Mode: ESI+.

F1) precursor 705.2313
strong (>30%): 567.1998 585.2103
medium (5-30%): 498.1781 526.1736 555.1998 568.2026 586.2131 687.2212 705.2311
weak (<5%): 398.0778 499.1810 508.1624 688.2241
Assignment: Candidate ion formulas, none certain: C36H37N2O13+, score 0.13. Neutral losses: H2O to 687.2212. Retention 3.0 min.

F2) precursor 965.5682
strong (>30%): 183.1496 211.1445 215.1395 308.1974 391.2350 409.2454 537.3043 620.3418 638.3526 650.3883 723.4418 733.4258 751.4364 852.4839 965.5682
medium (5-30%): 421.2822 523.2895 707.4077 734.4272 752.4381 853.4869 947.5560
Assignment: C45H77N10O13+; most likely C45H76N10O13 as [M+H]+. No structure assigned. Likely class: Polypeptides. Retention 3.1 min.
Candidates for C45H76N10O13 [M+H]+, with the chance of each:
0.51 CCC(C)C(N)C(=O)N1CCCC1C(=O)N1CCCC1C(=O)NC(CC(C)C)C(=O)NC(C(=O)NC(CCC(N)=O)C(=O)NC(C(=O)N1CCCC1C(=O)NC(C(=O)O)C(C)C)C(C)O)C(C)O
0.49 none of these
Annotated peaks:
965.5682 C45H77N10O13+ (precursor)
947.5560 C45H75N10O12+ (loss of H2O)
308.1974 C16H26N3O3+
215.1395 C10H19N2O3+
211.1445 C11H19N2O2+
183.1496 C10H19N2O+

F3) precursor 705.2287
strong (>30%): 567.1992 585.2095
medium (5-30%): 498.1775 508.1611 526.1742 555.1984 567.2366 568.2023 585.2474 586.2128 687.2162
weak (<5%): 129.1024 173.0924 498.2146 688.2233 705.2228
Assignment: Candidate ion formulas, none certain: C36H37N2O13+, score 0.31. Neutral losses: H2O to 687.2162. Retention 3.2 min.

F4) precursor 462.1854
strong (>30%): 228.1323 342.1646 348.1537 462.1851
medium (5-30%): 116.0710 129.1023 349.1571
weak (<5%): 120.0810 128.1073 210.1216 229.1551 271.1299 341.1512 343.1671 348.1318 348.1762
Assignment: Low-mass fragments fit 129.1023 C6H13N2O+, 116.0710 C5H10NO2+. Retention 3.2 min.

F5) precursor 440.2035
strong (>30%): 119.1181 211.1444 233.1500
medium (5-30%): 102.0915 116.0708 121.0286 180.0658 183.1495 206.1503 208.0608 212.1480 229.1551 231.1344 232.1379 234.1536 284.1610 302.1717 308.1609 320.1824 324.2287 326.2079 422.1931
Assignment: Candidate ion formulas, none certain: C20H30N3O8+, score 0.60. The first would be C20H29N3O8 as [M+H]+. Under C20H30N3O8+: main product ions: 422.1931 C20H28N3O7+, 326.2079 C16H28N3O4+, 324.2287 C17H30N3O3+, 320.1824 C13H26N3O6+, 308.1609 C15H22N3O4+, 302.1717 C13H24N3O5+, 284.1610 C13H22N3O4+, 233.1500 C10H21N2O4+, 231.1344 C10H19N2O4+, 229.1551 C11H21N2O3+, 211.1444 C11H19N2O2+, 208.0608 C10H10NO4+, 206.1503 C8H20N3O3+, 183.1495 C10H19N2O+, 180.0658 C9H10NO3+, 121.0286 C7H5O2+, 119.1181 C5H15N2O+, 116.0708 C5H10NO2+, 102.0915 C5H12NO+. Neutral losses: H2O to 422.1931, C5H8O4 to 308.1609. Retention 3.2 min.

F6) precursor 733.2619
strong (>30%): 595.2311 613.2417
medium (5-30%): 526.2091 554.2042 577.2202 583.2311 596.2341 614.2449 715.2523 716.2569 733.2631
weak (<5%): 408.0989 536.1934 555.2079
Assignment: Candidate ion formulas, none certain: C35H42FN2O14+, score 0.81; C38H41N2O13+, score 0.16. The first would be C35H41FN2O14 as [M+H]+. Neutral losses: H2O to 715.2523. Retention 3.2 min.

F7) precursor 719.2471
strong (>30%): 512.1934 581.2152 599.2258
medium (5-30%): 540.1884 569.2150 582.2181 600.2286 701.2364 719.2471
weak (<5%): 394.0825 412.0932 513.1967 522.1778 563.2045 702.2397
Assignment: Candidate ion formulas, none certain: C34H40FN2O14+, score 0.89; C37H39N2O13+, score 0.10. The first would be C34H39FN2O14 as [M+H]+. Neutral losses: H2O to 701.2364. Retention 3.2 min.

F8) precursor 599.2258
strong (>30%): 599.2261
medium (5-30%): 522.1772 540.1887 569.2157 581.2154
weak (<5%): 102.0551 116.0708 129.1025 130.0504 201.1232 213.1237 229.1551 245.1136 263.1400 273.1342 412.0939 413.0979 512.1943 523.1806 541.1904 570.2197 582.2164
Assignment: Tentative composition C26H36N6NaO7S+. Retention 3.2 min.
Annotated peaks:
599.2261 C26H36N6NaO7S+ (precursor)
581.2154 C26H34N6NaO6S+ (loss of H2O)
569.2157 C25H34N6NaO6S+ (loss of CH2O)
522.1772 C24H29N5NaO5S+ (loss of C2H7NO2)
213.1237 C10H17N2O3+
201.1232 C9H17N2O3+
130.0504 C5H8NO3+
129.1025 C6H13N2O+
116.0708 C5H10NO2+
102.0551 C4H8NO2+

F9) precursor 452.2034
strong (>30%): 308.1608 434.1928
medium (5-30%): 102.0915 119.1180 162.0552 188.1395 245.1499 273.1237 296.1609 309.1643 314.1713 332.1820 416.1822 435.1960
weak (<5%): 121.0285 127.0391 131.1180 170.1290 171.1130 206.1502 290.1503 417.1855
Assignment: Tentative composition C21H30N3O8+. Retention 3.1 min.
Annotated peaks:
434.1928 C21H28N3O7+ (loss of H2O)
416.1822 C21H26N3O6+ (loss of 2 H2O)
332.1820 C14H26N3O6+ (loss of C7H4O2)
314.1713 C14H24N3O5+ (loss of C7H6O3)
308.1608 C15H22N3O4+ (loss of C6H8O4)
296.1609 C14H22N3O4+ (loss of C7H8O4)
273.1237 C15H17N2O3+ (loss of C6H13NO5)
245.1499 C11H21N2O4+
188.1395 C8H18N3O2+
162.0552 C9H8NO2+
119.1180 C5H15N2O+
102.0915 C5H12NO+

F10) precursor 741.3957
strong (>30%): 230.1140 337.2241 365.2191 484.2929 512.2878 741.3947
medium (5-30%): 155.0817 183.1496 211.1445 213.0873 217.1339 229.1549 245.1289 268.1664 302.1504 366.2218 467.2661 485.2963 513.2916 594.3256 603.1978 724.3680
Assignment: [M+H]+ of C36H52N8O9; a weak lead is CCC(C)C(NC(=O)C1CCCN1C(=O)CNC(=O)C1CCCN1C(=O)C(N)Cc1ccccc1)C(=O)N1CCCC1C(=O)NC(CC(N)=O)C(=O)O or something close to it. Retention 3.1 min.
Candidates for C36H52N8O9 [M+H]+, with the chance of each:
0.54 CCC(C)C(NC(=O)C1CCCN1C(=O)CNC(=O)C1CCCN1C(=O)C(N)Cc1ccccc1)C(=O)N1CCCC1C(=O)NC(CC(N)=O)C(=O)O
0.03 CC(C)CC(NC(=O)C1CCCN1C(=O)CNC(=O)C1CCCN1C(=O)C(N)Cc1ccccc1)C(=O)N1CCCC1C(=O)NC(CC(N)=O)C(=O)O (in silico)
0.43 none of these
Annotated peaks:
741.3947 C36H53N8O9+ (precursor)
724.3680 C36H50N7O9+ (loss of NH3)
337.2241 C17H29N4O3+
302.1504 C16H20N3O3+
268.1664 C13H22N3O3+
245.1289 C14H17N2O2+
229.1549 C11H21N2O3+
217.1339 C13H17N2O+
211.1445 C11H19N2O2+
183.1496 C10H19N2O+
155.0817 C7H11N2O2+

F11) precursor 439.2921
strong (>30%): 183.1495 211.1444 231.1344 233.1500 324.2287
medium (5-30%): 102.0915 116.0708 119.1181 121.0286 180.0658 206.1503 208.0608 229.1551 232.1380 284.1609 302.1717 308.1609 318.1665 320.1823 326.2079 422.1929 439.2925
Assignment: Tentative composition C22H39N4O5+. Retention 3.2 min.
Annotated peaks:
439.2925 C22H39N4O5+ (precursor)
326.2079 C16H28N3O4+ (loss of C6H11NO)
324.2287 C17H30N3O3+ (loss of C5H9NO2)
308.1609 C15H22N3O4+ (loss of C7H17NO)
302.1717 C13H24N3O5+ (loss of C9H15N)
284.1609 C13H22N3O4+ (loss of C9H17NO)
233.1500 C10H21N2O4+
231.1344 C10H19N2O4+
229.1551 C11H21N2O3+
211.1444 C11H19N2O2+
208.0608 C10H10NO4+
206.1503 C8H20N3O3+
183.1495 C10H19N2O+
180.0658 C9H10NO3+
121.0286 C7H5O2+
119.1181 C5H15N2O+
116.0708 C5H10NO2+
102.0915 C5H12NO+

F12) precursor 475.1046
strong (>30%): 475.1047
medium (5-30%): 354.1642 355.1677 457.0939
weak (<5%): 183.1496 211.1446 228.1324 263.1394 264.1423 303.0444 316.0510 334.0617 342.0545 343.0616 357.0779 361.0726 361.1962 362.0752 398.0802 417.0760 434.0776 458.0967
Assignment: Neutral losses: H2O to 457.0939, C5H8O4 to 343.0616. Retention 3.2 min.

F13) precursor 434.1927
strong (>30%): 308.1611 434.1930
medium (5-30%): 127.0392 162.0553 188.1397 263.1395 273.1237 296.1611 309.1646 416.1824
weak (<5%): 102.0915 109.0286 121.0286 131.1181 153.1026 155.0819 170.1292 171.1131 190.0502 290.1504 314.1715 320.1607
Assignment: Tentative composition C21H28N3O7+. Retention 3.0 min.
Annotated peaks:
434.1930 C21H28N3O7+ (precursor)
416.1824 C21H26N3O6+ (loss of H2O)
308.1611 C15H22N3O4+ (loss of C6H6O3)
296.1611 C14H22N3O4+ (loss of C7H6O3)
273.1237 C15H17N2O3+ (loss of C6H11NO4)
263.1395 C14H19N2O3+ (loss of C7H9NO4)
188.1397 C8H18N3O2+
170.1292 C8H16N3O+
162.0553 C9H8NO2+
131.1181 C6H15N2O+
127.0392 C6H7O3+
121.0286 C7H5O2+
102.0915 C5H12NO+

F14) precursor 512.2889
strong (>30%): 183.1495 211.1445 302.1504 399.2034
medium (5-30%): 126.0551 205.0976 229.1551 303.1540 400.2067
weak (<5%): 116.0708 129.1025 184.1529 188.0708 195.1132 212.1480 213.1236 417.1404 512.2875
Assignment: Tentative composition C27H38N5O5+. This ion alone may not settle the call. Retention 3.2 min.
Annotated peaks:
512.2875 C27H38N5O5+ (precursor)
399.2034 C21H27N4O4+ (loss of C6H11NO)
302.1504 C16H20N3O3+
229.1551 C11H21N2O3+
211.1445 C11H19N2O2+
205.0976 C11H13N2O2+
183.1495 C10H19N2O+
129.1025 C6H13N2O+
126.0551 C6H8NO2+

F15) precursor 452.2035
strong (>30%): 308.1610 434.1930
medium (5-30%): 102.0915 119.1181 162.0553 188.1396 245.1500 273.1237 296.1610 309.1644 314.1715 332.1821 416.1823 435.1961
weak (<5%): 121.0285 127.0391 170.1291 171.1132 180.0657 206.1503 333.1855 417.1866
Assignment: Tentative composition C21H30N3O8+. Retention 3.2 min.
Annotated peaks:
434.1930 C21H28N3O7+ (loss of H2O)
416.1823 C21H26N3O6+ (loss of 2 H2O)
332.1821 C14H26N3O6+ (loss of C7H4O2)
314.1715 C14H24N3O5+ (loss of C7H6O3)
308.1610 C15H22N3O4+ (loss of C6H8O4)
296.1610 C14H22N3O4+ (loss of C7H8O4)
273.1237 C15H17N2O3+ (loss of C6H13NO5)
245.1500 C11H21N2O4+
206.1503 C8H20N3O3+
188.1396 C8H18N3O2+
162.0553 C9H8NO2+
121.0285 C7H5O2+
119.1181 C5H15N2O+
102.0915 C5H12NO+

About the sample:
Organism: Streptomyces sp.
Acquired on: Q Exactive
Study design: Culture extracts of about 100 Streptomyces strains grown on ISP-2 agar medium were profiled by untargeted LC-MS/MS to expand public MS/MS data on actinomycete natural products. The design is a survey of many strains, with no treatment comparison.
Medium: ISP-2 agar
Extract: methanol
Time: 14 days
Method: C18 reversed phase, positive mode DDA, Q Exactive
Material: culture extract
Project: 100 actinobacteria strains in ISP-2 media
